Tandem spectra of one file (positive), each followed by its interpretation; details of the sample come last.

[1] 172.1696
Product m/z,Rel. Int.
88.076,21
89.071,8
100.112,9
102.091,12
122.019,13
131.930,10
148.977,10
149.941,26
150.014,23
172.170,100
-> Fragment formulas: 102.091 C5H12NO+, 100.112 C6H14N+, 88.076 C4H10NO+. Ion C10H22NO+, likely [M+H]+ of C10H21NO; structure open. Elutes at 3.6 min.

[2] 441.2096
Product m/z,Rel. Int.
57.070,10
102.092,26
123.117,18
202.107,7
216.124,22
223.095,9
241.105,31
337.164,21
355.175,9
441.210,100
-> Ion C20H34NaO9+, likely [M+Na]+ of C20H34O9; structure open. This scan alone may not settle the call. Elutes at 3.6 min.

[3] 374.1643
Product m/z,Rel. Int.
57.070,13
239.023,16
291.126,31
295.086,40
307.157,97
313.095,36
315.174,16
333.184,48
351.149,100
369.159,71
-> By mass alone: 57.070 C4H9+. Elutes at 3.6 min.

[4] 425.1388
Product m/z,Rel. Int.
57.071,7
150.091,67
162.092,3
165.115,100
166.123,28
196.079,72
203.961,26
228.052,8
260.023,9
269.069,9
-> By mass alone: 150.091 C9H12NO+, 57.071 C4H9+. Formula candidates: C19H25N2O7S+ (92% of fragment height). Elutes at 3.6 min.

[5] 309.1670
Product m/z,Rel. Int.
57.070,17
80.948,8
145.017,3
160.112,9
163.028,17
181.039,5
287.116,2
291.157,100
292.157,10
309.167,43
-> Mass differences fit H2O to 291.157. Ion C15H26NaO5+, likely [M+Na]+ of C15H26O5; structure open. Elutes at 3.6 min.

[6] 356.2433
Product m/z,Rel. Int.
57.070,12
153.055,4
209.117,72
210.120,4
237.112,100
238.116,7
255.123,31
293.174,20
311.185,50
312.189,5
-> Mass differences fit C2H7N to 311.185. Fragments: 311.185 C17H27O5+, 293.174 C17H25O4+, 255.123 C13H19O5+, 209.117 C12H17O3+, 57.070 C4H9+. Ion C19H34NO5+, likely [M+NH4]+ of C19H30O5; structure open. Elutes at 3.6 min.

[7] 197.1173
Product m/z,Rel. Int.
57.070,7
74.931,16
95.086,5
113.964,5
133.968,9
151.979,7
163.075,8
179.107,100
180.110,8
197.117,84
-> Mass differences fit H2O to 179.107. Main product ions: 179.107 C11H15O2+, 163.075 C10H11O2+. Ion C11H17O3+, likely [M+H]+ of C11H16O3; structure open. Elutes at 3.6 min.

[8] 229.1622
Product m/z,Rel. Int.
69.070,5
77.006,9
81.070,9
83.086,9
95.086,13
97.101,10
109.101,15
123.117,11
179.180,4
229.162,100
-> Peaks explained: 123.117 C9H15+, 109.101 C8H13+, 97.101 C7H13+, 95.086 C7H11+. Ion C13H25OS+, likely [M+H]+ of C13H24OS; structure open. Elutes at 3.6 min.

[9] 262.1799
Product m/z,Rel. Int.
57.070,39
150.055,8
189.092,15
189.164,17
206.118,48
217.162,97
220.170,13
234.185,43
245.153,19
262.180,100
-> Mass differences fit NH3 to 245.153, CO to 234.185, C2H2O to 220.170, C4H8 to 206.118. Ion C16H24NO2+, likely [M+H]+ of C16H23NO2; structure open. Elutes at 3.6 min.
Ranked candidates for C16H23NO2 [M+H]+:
  CC(C)(C)C1=CC(=CC(N)=O)C=C(C(C)(C)C)C1=O (0.22)
  none of these (0.78)

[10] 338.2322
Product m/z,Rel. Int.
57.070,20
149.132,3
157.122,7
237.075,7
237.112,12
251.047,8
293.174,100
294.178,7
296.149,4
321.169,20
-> Mass differences fit C2H7N to 293.174. The ion is C19H32NO4+. This scan alone may not settle the call. Elutes at 3.7 min.

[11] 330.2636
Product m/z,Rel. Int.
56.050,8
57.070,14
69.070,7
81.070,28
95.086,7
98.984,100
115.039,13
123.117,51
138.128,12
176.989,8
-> Tentative composition C18H36NO4+. Elutes at 3.7 min.

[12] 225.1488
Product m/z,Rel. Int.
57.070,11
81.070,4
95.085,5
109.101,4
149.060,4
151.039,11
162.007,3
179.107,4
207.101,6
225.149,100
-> Mass differences fit C2H6O to 179.107. Peaks explained: 179.107 C11H15O2+, 109.101 C8H13+, 95.085 C7H11+, 81.070 C6H9+, 57.070 C4H9+. Tentative composition C13H21O3+. Elutes at 3.7 min.

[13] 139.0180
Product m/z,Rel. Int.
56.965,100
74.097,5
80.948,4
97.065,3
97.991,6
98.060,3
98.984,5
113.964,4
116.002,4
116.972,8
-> Likely inorganic or metal-containing ion. Elutes at 3.7 min.

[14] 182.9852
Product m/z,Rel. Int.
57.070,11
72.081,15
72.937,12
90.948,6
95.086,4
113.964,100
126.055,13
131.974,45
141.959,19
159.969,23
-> Likely inorganic or metal-containing ion. Elutes at 3.7 min.

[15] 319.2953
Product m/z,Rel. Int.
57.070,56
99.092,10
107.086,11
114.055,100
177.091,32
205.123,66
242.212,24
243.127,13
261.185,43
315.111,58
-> By mass alone: 114.055 C5H8NO2+, 107.086 C8H11+, 57.070 C4H9+. Elutes at 3.7 min.

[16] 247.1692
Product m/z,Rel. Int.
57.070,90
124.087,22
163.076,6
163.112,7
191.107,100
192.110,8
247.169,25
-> Mass differences fit C4H8 to 191.107. Main product ions: 191.107 C12H15O2+, 163.112 C11H15O+, 163.076 C10H11O2+, 57.070 C4H9+. Tentative composition C16H23O2+. Elutes at 3.7 min.

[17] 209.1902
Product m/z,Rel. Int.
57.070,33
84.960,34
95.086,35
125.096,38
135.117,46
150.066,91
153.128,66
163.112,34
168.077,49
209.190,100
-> Mass differences fit C4H8 to 153.128. Assigned ions: 153.128 C10H17O+, 135.117 C10H15+. The ion is C14H25O+. Elutes at 3.8 min.
Ranked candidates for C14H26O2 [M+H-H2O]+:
  2,4,7,9-Tetramethyl-5-decyne-4,7-diol, CC(C)CC(C)(O)C#CC(C)(O)CC(C)C (0.29)
  none of these (0.71)

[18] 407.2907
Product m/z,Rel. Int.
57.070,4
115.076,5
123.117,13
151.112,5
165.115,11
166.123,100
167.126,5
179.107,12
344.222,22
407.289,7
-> Formula candidates: C23H39N2O4+ (81% of fragment height). If right, neutral C23H38N2O4, [M+H]+. Assuming C23H39N2O4+: fragment formulas: 344.222 C21H30NO3+, 166.123 C10H16NO+. Elutes at 3.8 min.

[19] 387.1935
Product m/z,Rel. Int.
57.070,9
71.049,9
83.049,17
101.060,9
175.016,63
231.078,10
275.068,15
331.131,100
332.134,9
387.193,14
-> Mass differences fit C4H8 to 331.131. Tentative composition C21H27N2O5+. Elutes at 3.8 min.

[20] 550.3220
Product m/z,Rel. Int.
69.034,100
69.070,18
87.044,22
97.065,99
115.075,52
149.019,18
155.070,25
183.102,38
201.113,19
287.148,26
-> Assigned ions: 115.075 C6H11O2+, 97.065 C6H9O+, 69.034 C4H5O+. Tentative composition C26H48NO11+. Elutes at 3.8 min.

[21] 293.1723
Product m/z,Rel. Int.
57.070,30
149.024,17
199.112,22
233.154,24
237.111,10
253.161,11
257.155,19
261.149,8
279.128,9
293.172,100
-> Peaks explained: 233.154 C15H21O2+, 57.070 C4H9+. Tentative composition C15H26NaO4+. Elutes at 3.8 min.

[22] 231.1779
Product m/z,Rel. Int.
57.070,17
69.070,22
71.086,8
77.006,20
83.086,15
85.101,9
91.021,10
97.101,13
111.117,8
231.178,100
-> Peaks explained: 77.006 C2H5OS+, 69.070 C5H9+. Ion C13H27OS+, likely [M+H]+ of C13H26OS; structure open. Elutes at 3.8 min.
Ranked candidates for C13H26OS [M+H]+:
  1-sulfinyltridecane, CCCCCCCCCCCCC=S=O (0.11)
  none of these (0.89)

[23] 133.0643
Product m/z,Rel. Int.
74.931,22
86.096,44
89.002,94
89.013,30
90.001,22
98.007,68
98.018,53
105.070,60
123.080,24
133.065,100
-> Mass differences fit CO to 105.070. By mass alone: 105.070 C8H9+, 86.096 C5H12N+. Possible markers: 86.096 (leucine or isoleucine immonium). Elutes at 3.8 min.

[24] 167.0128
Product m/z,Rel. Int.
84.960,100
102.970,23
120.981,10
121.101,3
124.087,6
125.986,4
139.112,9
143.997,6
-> Likely inorganic or metal-containing ion. Elutes at 3.8 min.

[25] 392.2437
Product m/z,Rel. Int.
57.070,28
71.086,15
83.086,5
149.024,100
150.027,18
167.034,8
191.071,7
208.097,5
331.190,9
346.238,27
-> Mass differences fit CH2O2 to 346.238. Ion C22H34NO5+, likely [M+H]+ of C22H33NO5; structure open. This scan alone may not settle the call. Elutes at 3.9 min.

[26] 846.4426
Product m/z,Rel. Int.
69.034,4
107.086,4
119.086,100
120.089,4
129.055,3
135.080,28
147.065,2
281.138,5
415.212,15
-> Tentative composition C48H64NO12+. This ion alone may not settle the call. Elutes at 3.9 min.

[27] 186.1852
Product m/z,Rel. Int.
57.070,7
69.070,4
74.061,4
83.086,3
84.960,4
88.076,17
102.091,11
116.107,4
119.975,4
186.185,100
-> Likely undecanamide, CCCCCCCCCCC(N)=O or a close isomer (C11H23NO, [M+H]+). Class: Fatty Acyls. Elutes at 3.9 min.
Ranked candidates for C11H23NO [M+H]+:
  undecanamide, CCCCCCCCCCC(N)=O (0.70)
  none of these (0.30)

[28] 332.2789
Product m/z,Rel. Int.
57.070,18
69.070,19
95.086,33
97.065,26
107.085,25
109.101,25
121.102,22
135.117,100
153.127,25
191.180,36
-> Ion C18H38NO4+, likely [M+NH4]+ of C18H34O4; structure open. Elutes at 3.9 min.
Ranked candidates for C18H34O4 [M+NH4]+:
  CC(C)CC(C)(C#CC(C)(CC(C)C)OCCO)OCCO (0.29)
  none of these (0.71)

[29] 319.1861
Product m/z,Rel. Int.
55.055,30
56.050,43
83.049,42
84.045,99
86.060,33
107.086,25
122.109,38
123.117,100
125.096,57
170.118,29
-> Ion C14H27N2O6+, likely [M+NH4]+ of C14H23NO6; structure open. This ion alone may not settle the call. Elutes at 3.9 min.

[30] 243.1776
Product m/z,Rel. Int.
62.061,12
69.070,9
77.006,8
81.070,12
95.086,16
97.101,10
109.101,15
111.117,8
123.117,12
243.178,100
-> Ion C14H27OS+, likely [M+H]+ of C14H26OS; structure open. This scan alone may not settle the call. Elutes at 3.9 min.

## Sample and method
Source given for the study: environmental samples
Instrument: Q Exactive
Study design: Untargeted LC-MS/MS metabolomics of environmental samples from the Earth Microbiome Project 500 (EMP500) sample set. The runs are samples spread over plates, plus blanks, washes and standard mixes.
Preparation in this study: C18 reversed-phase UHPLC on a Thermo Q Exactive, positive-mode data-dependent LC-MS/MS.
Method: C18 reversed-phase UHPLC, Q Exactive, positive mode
Title: EMP 500 Metabolomics
Repository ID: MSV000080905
